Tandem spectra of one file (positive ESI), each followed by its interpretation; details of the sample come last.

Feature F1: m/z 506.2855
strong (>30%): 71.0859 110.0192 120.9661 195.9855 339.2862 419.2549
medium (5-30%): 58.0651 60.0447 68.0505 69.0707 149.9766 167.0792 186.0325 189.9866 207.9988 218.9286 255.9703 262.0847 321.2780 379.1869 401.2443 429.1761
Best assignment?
Ion formula C22H46NNaO8P+; adduct and structure open. This scan alone may not settle the call. Estimated probability 0.98. RT = 3.1 min.
Peaks: 58.0651 C3H8N+; 60.0447 C2H6NO+; 69.0707 C5H9+; 71.0859 C5H11+; 189.9866 C3H6NNaO5P+; 207.9988 C3H8NNaO6P+; 339.2862 C19H40NaO3+

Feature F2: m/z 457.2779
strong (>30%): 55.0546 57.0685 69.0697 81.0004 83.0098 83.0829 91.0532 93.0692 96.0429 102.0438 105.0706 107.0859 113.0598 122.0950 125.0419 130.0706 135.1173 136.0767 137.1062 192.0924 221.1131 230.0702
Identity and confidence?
Likely Bis[2-(2-butoxyethoxy)ethyl] hexandioate, CCCCOCCOCCOC(=O)CCCCC(=O)OCCOCCOCCCC (C22H42O8, [M+Na]+). This scan alone may not settle the call. Estimated probability 0.76. RT = 3.2 min.
Peaks: 55.0546 C4H7+; 69.0697 C5H9+; 83.0098 C2H4NaO2+; 91.0532 C7H7+; 93.0692 C7H9+; 105.0706 C8H9+; 107.0859 C8H11+; 113.0598 C6H9O2+; 135.1173 C10H15+; 192.0924 C15H12+•
Ranked candidates for C22H42O8 [M+Na]+: 0.76 Bis[2-(2-butoxyethoxy)ethyl] hexandioate, CCCCOCCOCCOC(=O)CCCCC(=O)OCCOCCOCCCC; 0.24 something else

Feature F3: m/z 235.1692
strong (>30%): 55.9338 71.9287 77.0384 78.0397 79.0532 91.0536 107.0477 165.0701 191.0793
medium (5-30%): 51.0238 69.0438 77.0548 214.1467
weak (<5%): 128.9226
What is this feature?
Likely formula C15H22O2 ([M+H]+, ion C15H23O2+). RT = 3.0 min

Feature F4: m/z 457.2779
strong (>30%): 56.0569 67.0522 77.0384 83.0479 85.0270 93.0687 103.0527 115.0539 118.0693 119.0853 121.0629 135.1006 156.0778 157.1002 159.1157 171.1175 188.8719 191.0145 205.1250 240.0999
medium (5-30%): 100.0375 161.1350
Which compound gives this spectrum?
Tentatively Bis[2-(2-butoxyethoxy)ethyl] hexandioate, CCCCOCCOCCOC(=O)CCCCC(=O)OCCOCCOCCCC (C22H42O8, [M+Na]+). This scan alone may not settle the call. Estimated probability 0.68. RT = 3.2 min.
Peaks: 77.0384 C6H5+; 115.0539 C9H7+; 119.0853 C9H11+; 121.0629 C6H10NaO+; 135.1006 C6H15O3+; 157.1002 C12H13+; 171.1175 C13H15+; 240.0999 C12H16O5+•
Ranked candidates for C22H42O8 [M+Na]+: 0.68 Bis[2-(2-butoxyethoxy)ethyl] hexandioate, CCCCOCCOCCOC(=O)CCCCC(=O)OCCOCCOCCCC; 0.32 something else

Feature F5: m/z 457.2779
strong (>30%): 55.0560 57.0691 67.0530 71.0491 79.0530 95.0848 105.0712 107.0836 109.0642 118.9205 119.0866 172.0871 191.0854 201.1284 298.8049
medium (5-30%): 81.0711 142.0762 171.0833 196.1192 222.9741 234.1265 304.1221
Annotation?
Likely Bis[2-(2-butoxyethoxy)ethyl] hexandioate, CCCCOCCOCCOC(=O)CCCCC(=O)OCCOCCOCCCC (C22H42O8, [M+Na]+). This scan alone may not settle the call. Estimated probability 0.75. RT = 3.2 min.
Peaks: 57.0691 C4H9+ (piece *CCCC); 71.0491 C4H7O+; 95.0848 C7H11+; 109.0642 C7H9O+; 191.0854 C15H11+; 201.1284 C14H17O+
Ranked candidates for C22H42O8 [M+Na]+: 0.75 Bis[2-(2-butoxyethoxy)ethyl] hexandioate, CCCCOCCOCCOC(=O)CCCCC(=O)OCCOCCOCCCC; 0.25 something else

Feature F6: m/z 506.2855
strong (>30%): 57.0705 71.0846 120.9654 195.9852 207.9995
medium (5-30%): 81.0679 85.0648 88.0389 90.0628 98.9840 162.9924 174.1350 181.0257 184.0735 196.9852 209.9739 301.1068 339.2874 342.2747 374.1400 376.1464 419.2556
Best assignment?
Ion formula C22H46NNaO8P+; adduct and structure open. This scan alone may not settle the call. RT = 3.2 min

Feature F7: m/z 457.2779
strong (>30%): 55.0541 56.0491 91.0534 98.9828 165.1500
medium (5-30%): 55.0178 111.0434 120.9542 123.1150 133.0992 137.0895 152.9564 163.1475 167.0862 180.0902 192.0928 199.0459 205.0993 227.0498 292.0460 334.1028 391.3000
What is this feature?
Tentatively Bis[2-(2-butoxyethoxy)ethyl] hexandioate, CCCCOCCOCCOC(=O)CCCCC(=O)OCCOCCOCCCC (C22H42O8, [M+Na]+). This scan alone may not settle the call. Estimated probability 0.69. RT = 3.2 min.
Peaks: 55.0178 C3H3O+; 55.0541 C4H7+; 91.0534 C7H7+; 111.0434 C6H7O2+; 163.1475 C12H19+; 167.0862 C13H11+; 192.0928 C15H12+•
Ranked candidates for C22H42O8 [M+Na]+: 0.69 Bis[2-(2-butoxyethoxy)ethyl] hexandioate, CCCCOCCOCCOC(=O)CCCCC(=O)OCCOCCOCCCC; 0.31 something else

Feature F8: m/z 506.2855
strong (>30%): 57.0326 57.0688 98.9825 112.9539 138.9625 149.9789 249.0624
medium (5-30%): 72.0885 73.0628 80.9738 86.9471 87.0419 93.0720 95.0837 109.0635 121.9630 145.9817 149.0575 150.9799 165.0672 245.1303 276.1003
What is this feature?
Ion formula C22H46NNaO8P+; adduct and structure open. This scan alone may not settle the call. RT = 3.1 min

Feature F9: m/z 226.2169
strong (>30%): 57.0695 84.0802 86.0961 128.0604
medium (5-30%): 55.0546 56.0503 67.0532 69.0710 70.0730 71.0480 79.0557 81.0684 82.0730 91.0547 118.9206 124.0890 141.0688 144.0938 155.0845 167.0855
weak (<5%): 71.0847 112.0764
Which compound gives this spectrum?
Best ion formula, uncertain: C14H28NO+. Estimated probability 0.84. RT = 3.0 min.
Peaks: 55.0546 C4H7+; 56.0503 C3H6N+; 57.0695 C4H9+; 71.0847 C5H11+; 84.0802 C5H10N+; 86.0961 C5H12N+; 91.0547 C7H7+
Ranked candidates for C14H27NO [M+H]+: 0.10 1-piperidin-1-ylnonan-1-one, CCCCCCCCC(=O)N1CCCCC1; 0.90 something else

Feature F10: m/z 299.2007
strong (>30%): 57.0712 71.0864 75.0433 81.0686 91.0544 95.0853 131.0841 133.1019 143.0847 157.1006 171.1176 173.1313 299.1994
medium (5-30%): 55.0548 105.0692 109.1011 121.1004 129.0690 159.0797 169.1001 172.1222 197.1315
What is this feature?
Ion formula C20H27O2+; adduct and structure open. Estimated probability 0.99. RT = 3.1 min.
Peaks: 55.0548 C4H7+; 71.0864 C5H11+; 75.0433 C3H7O2+; 91.0544 C7H7+; 95.0853 C7H11+; 105.0692 C8H9+; 109.1011 C8H13+; 121.1004 C9H13+; 129.0690 C10H9+; 133.1019 C10H13+; 143.0847 C11H11+; 157.1006 C12H13+; 159.0797 C11H11O+; 169.1001 C13H13+; 171.1176 C13H15+; 197.1315 C15H17+; 299.1994 C20H27O2+ precursor

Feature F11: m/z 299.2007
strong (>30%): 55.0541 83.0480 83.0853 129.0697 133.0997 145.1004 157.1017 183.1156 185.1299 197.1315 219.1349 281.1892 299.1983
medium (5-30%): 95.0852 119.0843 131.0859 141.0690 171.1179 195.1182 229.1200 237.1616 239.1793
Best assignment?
Mass differences fit H2O to 281.1892, C2H4O2 to 239.1793. Formula candidates: C20H27O2+ (54% of fragment height). If C20H27O2+: assigned ions: 281.1892 C20H25O+, 239.1793 C18H23+, 197.1315 C15H17+, 157.1017 C12H13+, 145.1004 C11H13+, 141.0690 C11H9+, 131.0859 C10H11+, 129.0697 C10H9+, 95.0852 C7H11+, 83.0853 C6H11+, 55.0541 C4H7+. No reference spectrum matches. RT = 3.2 min

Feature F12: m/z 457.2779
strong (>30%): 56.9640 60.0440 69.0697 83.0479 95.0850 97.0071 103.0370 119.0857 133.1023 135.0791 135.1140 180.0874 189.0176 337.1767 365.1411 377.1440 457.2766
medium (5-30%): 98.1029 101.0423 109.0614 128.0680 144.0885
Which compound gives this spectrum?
Best ion formula, uncertain: C22H42NaO8+. This scan alone may not settle the call. RT = 3.2 min

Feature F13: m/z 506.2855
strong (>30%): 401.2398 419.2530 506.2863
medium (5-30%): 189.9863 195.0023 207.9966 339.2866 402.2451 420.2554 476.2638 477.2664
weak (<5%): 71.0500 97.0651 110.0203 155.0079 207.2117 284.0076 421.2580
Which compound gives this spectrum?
Likely the lipid LPS O-16:0 (C22H46NO8P, [M+Na]+). Estimated probability 0.83. RT = 3.1 min.
Peaks: 195.0023 C3H9NaO6P+; 339.2866 C19H40NaO3+; 419.2530 C19H41NaO6P+; 506.2863 C22H46NNaO8P+ precursor

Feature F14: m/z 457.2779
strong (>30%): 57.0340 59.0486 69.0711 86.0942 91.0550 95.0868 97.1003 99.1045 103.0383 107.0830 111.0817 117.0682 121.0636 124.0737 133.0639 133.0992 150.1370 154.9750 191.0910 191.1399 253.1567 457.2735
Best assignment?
Low-mass fragments fit 103.0383 C4H7O3+, 97.1003 C7H13+, 91.0550 C7H7+, 59.0486 C3H7O+, 57.0340 C3H5O+. No confident formula. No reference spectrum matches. RT = 3.2 min

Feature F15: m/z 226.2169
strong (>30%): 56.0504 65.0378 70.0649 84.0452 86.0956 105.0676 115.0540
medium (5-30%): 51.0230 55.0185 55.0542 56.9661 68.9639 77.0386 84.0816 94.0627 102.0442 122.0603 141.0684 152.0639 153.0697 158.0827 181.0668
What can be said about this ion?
Best ion formula, uncertain: C14H28NO+. Estimated probability 0.80. RT = 3.0 min.
Peaks: 51.0230 C4H3+; 55.0185 C3H3O+; 55.0542 C4H7+; 56.0504 C3H6N+; 65.0378 C5H5+; 70.0649 C4H8N+; 77.0386 C6H5+; 84.0452 C4H6NO+; 84.0816 C5H10N+; 86.0956 C5H12N+

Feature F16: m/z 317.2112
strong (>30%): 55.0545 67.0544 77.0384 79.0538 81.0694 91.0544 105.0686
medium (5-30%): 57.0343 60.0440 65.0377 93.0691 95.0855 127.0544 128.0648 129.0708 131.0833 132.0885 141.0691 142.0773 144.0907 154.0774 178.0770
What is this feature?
Likely formula C20H28O3 ([M+H]+, ion C20H29O3+). Estimated probability 0.89. RT = 3.1 min.
Peaks: 55.0545 C4H7+; 57.0343 C3H5O+; 65.0377 C5H5+; 67.0544 C5H7+; 77.0384 C6H5+; 79.0538 C6H7+; 81.0694 C6H9+; 91.0544 C7H7+; 93.0691 C7H9+; 95.0855 C7H11+; 127.0544 C10H7+; 129.0708 C10H9+; 141.0691 C11H9+; 142.0773 C11H10+•; 154.0774 C12H10+•

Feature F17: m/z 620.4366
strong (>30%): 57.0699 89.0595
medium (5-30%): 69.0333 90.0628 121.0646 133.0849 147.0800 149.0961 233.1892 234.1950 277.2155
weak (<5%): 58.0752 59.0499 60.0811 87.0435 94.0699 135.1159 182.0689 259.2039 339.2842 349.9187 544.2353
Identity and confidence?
Tentatively CCCCCCCCc1ccc(OCCOCCOCCOCCOCCOCCOCCOCCOCCO)cc1 or a related isomer (C32H58O10, [M+NH4]+). Estimated probability 0.52. RT = 3.1 min.
Peaks: 57.0699 C4H9+; 69.0333 C4H5O+; 87.0435 C4H7O2+; 89.0595 C4H9O2+; 121.0646 C8H9O+; 133.0849 C6H13O3+; 147.0800 C10H11O+; 149.0961 C10H13O+; 233.1892 C16H25O+; 277.2155 C18H29O2+
Ranked candidates for C32H58O10 [M+NH4]+: 0.30 Igepal CA, CC(C)(C)CC(C)(C)c1ccc(OCCOCCOCCOCCOCCOCCOCCOCCOCCO)cc1; 0.28 CCCCCCCCc1ccc(OCCOCCOCCOCCOCCOCCOCCOCCOCCO)cc1; 0.42 something else

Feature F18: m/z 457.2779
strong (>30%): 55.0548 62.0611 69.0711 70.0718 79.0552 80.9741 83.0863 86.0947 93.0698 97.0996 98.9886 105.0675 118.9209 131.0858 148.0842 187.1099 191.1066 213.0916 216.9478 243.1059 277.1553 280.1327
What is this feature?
Low-mass fragments fit 131.0858 C10H11+, 93.0698 C7H9+, 83.0863 C6H11+, 55.0548 C4H7+. No confident formula. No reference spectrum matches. RT = 3.3 min

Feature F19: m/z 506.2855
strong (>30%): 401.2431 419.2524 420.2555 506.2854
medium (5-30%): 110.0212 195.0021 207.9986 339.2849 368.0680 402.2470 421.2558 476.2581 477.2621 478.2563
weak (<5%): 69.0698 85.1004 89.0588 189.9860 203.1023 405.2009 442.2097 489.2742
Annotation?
Likely the lipid LPS O-16:0 (C22H46NO8P, [M+Na]+). Estimated probability 0.82. RT = 3.1 min.
Peaks: 69.0698 C5H9+; 85.1004 C6H13+; 89.0588 C4H9O2+; 110.0212 C3H5NNaO2+; 195.0021 C3H9NaO6P+; 207.9986 C3H8NNaO6P+; 339.2849 C19H40NaO3+; 405.2009 C17H35NaO7P+; 419.2524 C19H41NaO6P+; 478.2563 C20H42NNaO8P+; 506.2854 C22H46NNaO8P+ precursor

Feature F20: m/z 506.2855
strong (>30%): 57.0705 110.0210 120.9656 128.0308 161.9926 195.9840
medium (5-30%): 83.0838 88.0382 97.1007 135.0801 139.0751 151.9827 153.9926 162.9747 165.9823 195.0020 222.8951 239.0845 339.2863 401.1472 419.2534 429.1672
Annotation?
Ion formula C22H46NNaO8P+; adduct and structure open. Likely class: Glycerophospholipids. This scan alone may not settle the call. Estimated probability 0.98. RT = 3.1 min.
Peaks: 57.0705 C4H9+; 97.1007 C7H13+; 110.0210 C3H5NNaO2+; 128.0308 C3H7NNaO3+; 135.0801 C9H11O+; 139.0751 C8H11O2+; 161.9926 C2H6NNaO4P+; 195.0020 C3H9NaO6P+; 339.2863 C19H40NaO3+

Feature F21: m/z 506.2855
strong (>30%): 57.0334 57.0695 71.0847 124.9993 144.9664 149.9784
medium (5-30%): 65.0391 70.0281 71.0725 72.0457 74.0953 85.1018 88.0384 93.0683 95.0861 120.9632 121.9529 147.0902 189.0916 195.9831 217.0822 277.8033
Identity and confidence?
Likely the lipid LPS O-16:0 (C22H46NO8P, [M+Na]+). This scan alone may not settle the call. Estimated probability 0.80. RT = 3.2 min.
Peaks: 57.0334 C3H5O+; 57.0695 C4H9+; 65.0391 C5H5+; 70.0281 C3H4NO+; 71.0847 C5H11+; 85.1018 C6H13+; 88.0384 C3H6NO2+; 95.0861 C7H11+; 144.9664 C2H3NaO4P+; 189.0916 C12H13O2+

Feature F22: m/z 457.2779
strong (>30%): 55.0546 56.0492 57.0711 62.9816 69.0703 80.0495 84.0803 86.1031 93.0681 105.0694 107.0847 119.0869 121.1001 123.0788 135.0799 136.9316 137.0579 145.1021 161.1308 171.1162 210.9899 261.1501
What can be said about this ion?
Low-mass fragments fit 171.1162 C13H15+, 107.0847 C8H11+, 105.0694 C8H9+, 84.0803 C5H10N+, 80.0495 C5H6N+, 69.0703 C5H9+, 56.0492 C3H6N+, 55.0546 C4H7+. No confident formula. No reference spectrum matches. RT = 3.3 min

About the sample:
Organism: Tunicata
Instrument: 6545 Q-TOF LC/MS
Preparation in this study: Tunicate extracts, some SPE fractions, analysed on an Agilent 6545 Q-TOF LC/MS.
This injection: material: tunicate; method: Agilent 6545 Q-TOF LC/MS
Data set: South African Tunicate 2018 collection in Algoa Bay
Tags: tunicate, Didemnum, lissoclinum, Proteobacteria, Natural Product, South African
